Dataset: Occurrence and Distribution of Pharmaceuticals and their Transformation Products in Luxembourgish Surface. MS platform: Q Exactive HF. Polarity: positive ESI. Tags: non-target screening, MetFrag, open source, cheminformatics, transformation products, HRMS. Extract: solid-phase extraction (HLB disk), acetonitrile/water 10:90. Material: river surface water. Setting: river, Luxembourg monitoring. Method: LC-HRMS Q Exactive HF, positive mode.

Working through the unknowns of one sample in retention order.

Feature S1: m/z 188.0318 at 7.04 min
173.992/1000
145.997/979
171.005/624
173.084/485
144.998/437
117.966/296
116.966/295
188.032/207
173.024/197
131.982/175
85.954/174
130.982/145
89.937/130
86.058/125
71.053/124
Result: The ion is C8H7NNaO3+. Another ion of the same compound would help confirm this.

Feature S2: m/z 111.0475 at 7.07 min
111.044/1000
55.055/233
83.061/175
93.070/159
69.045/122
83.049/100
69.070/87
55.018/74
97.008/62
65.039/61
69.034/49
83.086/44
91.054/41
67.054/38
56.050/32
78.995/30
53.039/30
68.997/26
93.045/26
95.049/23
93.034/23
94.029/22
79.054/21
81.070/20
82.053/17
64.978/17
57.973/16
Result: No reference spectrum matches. Formula: undetermined.

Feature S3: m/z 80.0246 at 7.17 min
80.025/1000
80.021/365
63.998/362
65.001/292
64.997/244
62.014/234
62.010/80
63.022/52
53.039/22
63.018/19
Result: The ion is C2H7OS+. What was isolated is the M+1 isotope of that ion.

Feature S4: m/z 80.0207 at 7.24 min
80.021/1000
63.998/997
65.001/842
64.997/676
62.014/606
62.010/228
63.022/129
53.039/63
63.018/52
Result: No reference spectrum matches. Formula: undetermined. Mass differences fit H2O to 62.010.

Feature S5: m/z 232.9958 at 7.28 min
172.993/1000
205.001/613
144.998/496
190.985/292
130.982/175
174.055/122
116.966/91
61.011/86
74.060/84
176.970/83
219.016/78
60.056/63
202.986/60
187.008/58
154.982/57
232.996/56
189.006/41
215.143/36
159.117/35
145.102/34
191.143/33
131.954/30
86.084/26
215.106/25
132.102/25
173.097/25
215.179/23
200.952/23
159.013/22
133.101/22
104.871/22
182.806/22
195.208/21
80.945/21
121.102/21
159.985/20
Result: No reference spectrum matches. Formula: undetermined. Mass differences fit CO to 205.001, C2H2O to 190.985.

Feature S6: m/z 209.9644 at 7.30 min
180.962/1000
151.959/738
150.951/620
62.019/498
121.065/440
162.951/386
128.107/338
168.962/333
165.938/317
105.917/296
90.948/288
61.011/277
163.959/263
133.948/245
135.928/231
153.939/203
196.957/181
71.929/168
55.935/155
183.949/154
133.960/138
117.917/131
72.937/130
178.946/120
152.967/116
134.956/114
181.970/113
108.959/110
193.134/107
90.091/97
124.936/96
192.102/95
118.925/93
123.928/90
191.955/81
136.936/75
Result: Reads as inorganic or metal-containing ion. Confidence 0.80.

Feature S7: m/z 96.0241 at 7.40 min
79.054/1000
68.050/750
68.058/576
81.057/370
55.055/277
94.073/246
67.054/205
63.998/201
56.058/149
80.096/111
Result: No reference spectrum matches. Formula: undetermined. Mass differences fit CH4O to 63.998.

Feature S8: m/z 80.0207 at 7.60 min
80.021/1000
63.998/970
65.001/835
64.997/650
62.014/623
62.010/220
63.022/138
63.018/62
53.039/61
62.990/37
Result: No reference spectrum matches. Formula: undetermined. Mass differences fit H2O to 62.010.

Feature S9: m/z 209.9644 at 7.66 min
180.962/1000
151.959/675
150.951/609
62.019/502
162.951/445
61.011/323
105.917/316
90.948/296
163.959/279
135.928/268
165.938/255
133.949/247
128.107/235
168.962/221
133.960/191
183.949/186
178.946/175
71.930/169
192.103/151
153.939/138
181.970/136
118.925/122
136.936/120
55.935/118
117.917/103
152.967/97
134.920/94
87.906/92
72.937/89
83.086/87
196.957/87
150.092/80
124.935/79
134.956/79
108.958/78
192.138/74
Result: Reads as inorganic or metal-containing ion. Confidence 0.80.

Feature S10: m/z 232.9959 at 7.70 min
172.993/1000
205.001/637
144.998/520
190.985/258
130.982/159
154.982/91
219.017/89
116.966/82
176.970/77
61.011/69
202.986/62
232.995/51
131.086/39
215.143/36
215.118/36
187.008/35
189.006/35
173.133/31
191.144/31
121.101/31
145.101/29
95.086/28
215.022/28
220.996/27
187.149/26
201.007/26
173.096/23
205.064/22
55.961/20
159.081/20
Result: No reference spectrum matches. Formula: undetermined. Mass differences fit CO to 205.001, C2H2O to 190.985.

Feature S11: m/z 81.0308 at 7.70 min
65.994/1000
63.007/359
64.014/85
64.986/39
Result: Best ion formula, uncertain: C3H6NaO+. Another ion of the same compound would help confirm this.

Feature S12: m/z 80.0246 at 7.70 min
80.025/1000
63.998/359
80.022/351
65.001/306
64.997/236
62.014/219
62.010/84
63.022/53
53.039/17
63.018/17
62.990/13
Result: The ion is C2H7OS+. What was isolated is the M+1 isotope of that ion.

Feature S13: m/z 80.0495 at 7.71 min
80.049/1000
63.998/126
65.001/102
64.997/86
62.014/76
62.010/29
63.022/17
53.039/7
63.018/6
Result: Best ion formula, uncertain: C5H6N+.

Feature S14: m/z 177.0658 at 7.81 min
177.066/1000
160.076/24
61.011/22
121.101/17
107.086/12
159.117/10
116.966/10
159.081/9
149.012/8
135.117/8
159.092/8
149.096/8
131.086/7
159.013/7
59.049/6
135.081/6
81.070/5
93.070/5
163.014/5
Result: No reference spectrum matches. Formula: undetermined. By mass alone: 93.070 C7H9+, 81.070 C6H9+, 59.049 C3H7O+.

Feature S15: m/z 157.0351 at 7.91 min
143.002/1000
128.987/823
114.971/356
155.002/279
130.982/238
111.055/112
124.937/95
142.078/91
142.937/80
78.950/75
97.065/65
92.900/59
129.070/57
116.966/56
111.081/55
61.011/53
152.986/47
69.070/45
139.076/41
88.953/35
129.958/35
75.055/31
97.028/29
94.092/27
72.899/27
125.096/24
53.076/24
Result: Best ion formula, uncertain: C4H13O2S2+. Another ion of the same compound would help confirm this.
